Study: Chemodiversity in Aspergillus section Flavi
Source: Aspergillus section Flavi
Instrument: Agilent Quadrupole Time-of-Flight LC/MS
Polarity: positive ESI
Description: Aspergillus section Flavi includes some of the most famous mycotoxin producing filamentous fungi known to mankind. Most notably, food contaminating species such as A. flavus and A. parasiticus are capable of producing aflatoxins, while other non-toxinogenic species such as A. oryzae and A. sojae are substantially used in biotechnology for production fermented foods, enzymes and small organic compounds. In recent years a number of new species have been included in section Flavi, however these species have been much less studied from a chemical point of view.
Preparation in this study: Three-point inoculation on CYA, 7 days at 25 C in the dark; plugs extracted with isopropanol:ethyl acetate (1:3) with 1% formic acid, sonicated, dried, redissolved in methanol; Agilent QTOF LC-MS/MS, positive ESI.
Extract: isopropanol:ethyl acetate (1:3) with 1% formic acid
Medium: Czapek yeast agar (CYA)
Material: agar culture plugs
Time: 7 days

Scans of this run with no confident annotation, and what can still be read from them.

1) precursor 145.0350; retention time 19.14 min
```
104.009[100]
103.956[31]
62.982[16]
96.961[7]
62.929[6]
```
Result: Reads as inorganic or metal-containing ion. This scan alone may not settle the call. (p = 0.74)

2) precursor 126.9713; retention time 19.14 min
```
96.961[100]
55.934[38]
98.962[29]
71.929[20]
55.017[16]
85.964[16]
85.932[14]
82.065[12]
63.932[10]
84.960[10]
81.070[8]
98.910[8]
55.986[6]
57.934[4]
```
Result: Reads as inorganic or metal-containing ion. This scan alone may not settle the call. (p = 0.78)

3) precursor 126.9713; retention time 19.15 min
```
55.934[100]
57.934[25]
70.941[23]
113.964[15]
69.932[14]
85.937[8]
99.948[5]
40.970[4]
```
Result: Reads as inorganic or metal-containing ion. This scan alone may not settle the call. (p = 0.78)
